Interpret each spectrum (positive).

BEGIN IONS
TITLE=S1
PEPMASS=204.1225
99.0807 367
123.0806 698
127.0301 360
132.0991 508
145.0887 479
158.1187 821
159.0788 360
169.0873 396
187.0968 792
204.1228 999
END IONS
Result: The ion is C9H18NO4+. A better scan would help confirm this. RT = 2.5 min

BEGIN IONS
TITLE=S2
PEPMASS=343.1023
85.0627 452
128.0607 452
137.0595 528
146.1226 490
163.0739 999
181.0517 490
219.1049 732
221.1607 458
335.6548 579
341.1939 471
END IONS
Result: Tentative composition C15H19O9+. A better scan would help confirm this. Some main peaks are unassigned, so the spectrum may be mixed. RT = 3.0 min

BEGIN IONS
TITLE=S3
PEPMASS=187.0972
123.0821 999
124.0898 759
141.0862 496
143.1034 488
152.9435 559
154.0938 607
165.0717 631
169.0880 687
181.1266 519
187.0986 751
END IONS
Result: No formula scored well. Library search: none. RT = 2.5 min

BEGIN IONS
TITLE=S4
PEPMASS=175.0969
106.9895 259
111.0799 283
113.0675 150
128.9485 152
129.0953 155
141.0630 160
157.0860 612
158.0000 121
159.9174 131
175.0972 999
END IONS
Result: Ion C8H15O4+, likely [M+H]+ of C8H14O4; structure open. RT = 2.8 min

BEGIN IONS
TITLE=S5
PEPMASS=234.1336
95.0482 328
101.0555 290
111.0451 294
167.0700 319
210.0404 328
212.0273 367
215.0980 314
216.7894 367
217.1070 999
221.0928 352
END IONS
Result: Tentatively Lactone G (AA-DEG), O=C1CCCCC(=O)OCCOCCO1 or a related isomer (C10H16O5, [M+NH4]+). RT = 2.4 min

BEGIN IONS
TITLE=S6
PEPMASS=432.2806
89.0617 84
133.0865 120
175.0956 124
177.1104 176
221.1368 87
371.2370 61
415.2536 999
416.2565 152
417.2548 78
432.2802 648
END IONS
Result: Losses from the precursor: NH3 to 415.2536. Small ions: 133.0865 C6H13O3+. No formula scored well. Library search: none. RT = 2.6 min

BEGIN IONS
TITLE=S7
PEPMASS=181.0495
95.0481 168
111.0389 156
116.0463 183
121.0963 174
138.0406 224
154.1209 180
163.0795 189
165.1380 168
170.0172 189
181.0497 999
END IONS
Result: The ion is C9H9O4+. A better scan would help confirm this. Some main peaks are unassigned, so the spectrum may be mixed. RT = 3.0 min

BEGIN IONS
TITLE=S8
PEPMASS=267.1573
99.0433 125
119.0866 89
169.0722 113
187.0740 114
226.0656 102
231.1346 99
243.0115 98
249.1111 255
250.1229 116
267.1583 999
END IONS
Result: Small ions: 169.0722 C6H9N4O2+. No formula scored well. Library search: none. RT = 3.0 min

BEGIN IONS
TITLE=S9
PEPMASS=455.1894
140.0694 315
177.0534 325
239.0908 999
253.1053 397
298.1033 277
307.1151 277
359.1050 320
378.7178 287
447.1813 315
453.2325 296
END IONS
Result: Tentative composition C20H32NaO10+. A better scan would help confirm this. Some main peaks are unassigned, so the spectrum may be mixed. RT = 2.9 min

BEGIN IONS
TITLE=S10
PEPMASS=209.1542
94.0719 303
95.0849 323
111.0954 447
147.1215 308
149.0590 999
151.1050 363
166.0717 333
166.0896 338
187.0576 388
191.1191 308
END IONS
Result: Tentative composition C13H21O2+. Some main peaks are unassigned, so the spectrum may be mixed. RT = 2.9 min

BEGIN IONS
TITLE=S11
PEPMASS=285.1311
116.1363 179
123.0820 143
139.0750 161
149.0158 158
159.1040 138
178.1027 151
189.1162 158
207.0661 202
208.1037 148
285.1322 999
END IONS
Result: The ion is C12H22NaO6+. This ion alone may not settle the call. Some main peaks are unassigned, so the spectrum may be mixed. RT = 3.0 min

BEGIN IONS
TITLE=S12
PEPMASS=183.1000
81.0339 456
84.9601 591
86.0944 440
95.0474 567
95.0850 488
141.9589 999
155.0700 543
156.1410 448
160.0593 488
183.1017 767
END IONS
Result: Small ions: 155.0700 C8H11O3+, 95.0850 C7H11+, 81.0339 C5H5O+. No formula scored well. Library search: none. RT = 2.7 min

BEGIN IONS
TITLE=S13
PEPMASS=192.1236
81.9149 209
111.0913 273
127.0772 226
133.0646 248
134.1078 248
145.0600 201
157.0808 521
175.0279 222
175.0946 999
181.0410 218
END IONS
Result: Tentative composition C8H18NO4+. Some main peaks are unassigned, so the spectrum may be mixed. RT = 2.8 min

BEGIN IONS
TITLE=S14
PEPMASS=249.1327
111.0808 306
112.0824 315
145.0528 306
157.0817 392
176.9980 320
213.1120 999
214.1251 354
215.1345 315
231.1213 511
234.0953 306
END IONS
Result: Tentative composition C11H21O6+. This ion alone may not settle the call. Some main peaks are unassigned, so the spectrum may be mixed. RT = 2.7 min

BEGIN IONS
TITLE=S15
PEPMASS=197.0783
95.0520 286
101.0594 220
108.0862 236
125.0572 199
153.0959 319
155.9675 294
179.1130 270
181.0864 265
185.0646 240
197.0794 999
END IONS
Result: The ion is C8H14NaO4+. This ion alone may not settle the call. Some main peaks are unassigned, so the spectrum may be mixed. RT = 2.8 min

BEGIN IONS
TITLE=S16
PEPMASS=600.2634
89.0429 97
145.1007 92 C11H13+
170.8009 104
189.0923 95
249.1124 999 C14H17O4+
250.1169 181
265.1195 95
267.1248 639 C17H17NO2+•
269.1316 110
330.1508 97
END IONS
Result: Tentative composition C28H42NO13+. RT = 2.8 min

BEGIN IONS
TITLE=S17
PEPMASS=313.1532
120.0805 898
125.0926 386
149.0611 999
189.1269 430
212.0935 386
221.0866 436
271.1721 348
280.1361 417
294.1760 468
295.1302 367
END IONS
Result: Small ions: 120.0805 C8H10N+. No formula scored well. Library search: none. RT = 2.9 min

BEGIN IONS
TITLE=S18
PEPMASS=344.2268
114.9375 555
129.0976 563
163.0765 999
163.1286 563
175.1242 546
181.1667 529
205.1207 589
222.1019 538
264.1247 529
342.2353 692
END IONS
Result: No formula scored well. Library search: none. RT = 2.4 min

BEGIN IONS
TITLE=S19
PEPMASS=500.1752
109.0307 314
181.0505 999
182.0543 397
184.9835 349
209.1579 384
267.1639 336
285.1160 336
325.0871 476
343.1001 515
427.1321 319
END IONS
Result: Tentative composition C22H30NO12+. A better scan would help confirm this. RT = 3.0 min

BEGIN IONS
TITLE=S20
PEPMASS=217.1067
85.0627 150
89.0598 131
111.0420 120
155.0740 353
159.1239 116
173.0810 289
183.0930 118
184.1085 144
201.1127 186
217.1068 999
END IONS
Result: Tentative composition C10H17O5+. A better scan would help confirm this. RT = 2.7 min

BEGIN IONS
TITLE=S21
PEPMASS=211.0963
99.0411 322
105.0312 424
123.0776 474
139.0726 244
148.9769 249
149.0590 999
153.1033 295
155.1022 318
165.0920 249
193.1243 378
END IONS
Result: Tentative composition C11H15O4+. Some main peaks are unassigned, so the spectrum may be mixed. RT = 2.7 min

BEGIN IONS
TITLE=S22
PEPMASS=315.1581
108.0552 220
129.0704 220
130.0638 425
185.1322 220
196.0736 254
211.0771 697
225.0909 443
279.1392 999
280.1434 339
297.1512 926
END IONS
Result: Tentative composition C19H23O4+. A better scan would help confirm this. RT = 2.8 min

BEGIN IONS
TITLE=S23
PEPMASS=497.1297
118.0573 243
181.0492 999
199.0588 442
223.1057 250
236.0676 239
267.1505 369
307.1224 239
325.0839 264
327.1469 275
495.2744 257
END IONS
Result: No formula scored well. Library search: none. RT = 3.0 min

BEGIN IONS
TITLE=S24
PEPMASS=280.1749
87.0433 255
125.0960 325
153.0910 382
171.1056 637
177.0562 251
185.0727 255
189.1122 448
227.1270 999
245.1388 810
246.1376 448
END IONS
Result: The ion is C12H26NO6+. A better scan would help confirm this. Some main peaks are unassigned, so the spectrum may be mixed. RT = 3.0 min

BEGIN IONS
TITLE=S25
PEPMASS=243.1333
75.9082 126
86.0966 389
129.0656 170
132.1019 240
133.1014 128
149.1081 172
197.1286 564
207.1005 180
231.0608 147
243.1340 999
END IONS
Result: The ion is C11H19N2O4+. A better scan would help confirm this. RT = 2.3 min

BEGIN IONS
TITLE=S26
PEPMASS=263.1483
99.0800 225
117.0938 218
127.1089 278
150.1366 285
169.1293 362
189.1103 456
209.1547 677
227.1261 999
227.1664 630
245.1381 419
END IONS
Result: The ion is C12H23O6+. A better scan would help confirm this. Some main peaks are unassigned, so the spectrum may be mixed. RT = 3.0 min

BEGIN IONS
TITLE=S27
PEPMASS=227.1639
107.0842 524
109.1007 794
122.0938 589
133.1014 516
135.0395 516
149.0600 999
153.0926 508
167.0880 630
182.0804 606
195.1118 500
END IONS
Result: Tentative composition C13H23O3+. A better scan would help confirm this. Some main peaks are unassigned, so the spectrum may be mixed. RT = 2.6 min

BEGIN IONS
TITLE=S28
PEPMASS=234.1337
89.0617 55
101.0614 141
111.0453 108
155.0696 138 C8H11O3+
173.0826 412
189.1161 53
199.0958 86 C10H15O4+
217.1073 999 C10H17O5+
218.1121 138
218.1848 53
END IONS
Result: [M+NH4]+ of C10H16O5; best candidate, uncertain: Lactone G (AA-DEG), O=C1CCCCC(=O)OCCOCCO1. A better scan would help confirm this. RT = 2.8 min.
Candidates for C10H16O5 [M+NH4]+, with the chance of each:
60% Lactone G (AA-DEG), O=C1CCCCC(=O)OCCOCCO1
3% 6-(2-ethenoxyethoxy)-6-oxohexanoic acid, C=COCCOC(=O)CCCCC(=O)O
37% none of these

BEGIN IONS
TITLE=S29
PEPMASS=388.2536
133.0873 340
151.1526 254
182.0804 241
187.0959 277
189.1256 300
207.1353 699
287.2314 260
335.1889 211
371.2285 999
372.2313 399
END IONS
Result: No formula scored well. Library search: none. RT = 2.5 min

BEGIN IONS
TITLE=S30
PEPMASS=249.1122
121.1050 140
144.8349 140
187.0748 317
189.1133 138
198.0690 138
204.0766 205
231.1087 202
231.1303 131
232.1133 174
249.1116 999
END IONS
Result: Tentative composition C14H17O4+. Possibly formed in the source. RT = 2.8 min

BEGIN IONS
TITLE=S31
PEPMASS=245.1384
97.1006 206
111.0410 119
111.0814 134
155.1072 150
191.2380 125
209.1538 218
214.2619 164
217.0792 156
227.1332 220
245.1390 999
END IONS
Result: Small ions: 155.1072 C9H15O2+, 97.1006 C7H13+. No formula scored well. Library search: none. RT = 3.0 min

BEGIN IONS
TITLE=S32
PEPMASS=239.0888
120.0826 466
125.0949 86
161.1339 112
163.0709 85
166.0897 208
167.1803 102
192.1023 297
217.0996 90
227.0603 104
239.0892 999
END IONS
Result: No formula scored well. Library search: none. RT = 2.7 min

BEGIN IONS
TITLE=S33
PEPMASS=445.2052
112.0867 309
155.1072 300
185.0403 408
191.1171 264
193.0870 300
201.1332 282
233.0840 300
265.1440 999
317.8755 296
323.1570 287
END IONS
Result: Tentative composition C21H33O10+. A better scan would help confirm this. Some main peaks are unassigned, so the spectrum may be mixed. RT = 2.6 min

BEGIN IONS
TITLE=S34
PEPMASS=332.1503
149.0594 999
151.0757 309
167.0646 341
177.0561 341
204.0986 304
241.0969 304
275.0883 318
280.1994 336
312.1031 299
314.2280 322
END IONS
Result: Tentative composition C18H22NO5+. Some main peaks are unassigned, so the spectrum may be mixed. RT = 2.9 min

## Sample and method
Organism: Homo sapiens
MS platform: maXis
Run details: material: skin swab; extract: ethanol-water (1:1); clinical group: healthy; method: C18 reverse phase, ESI positive, maXis
Dataset: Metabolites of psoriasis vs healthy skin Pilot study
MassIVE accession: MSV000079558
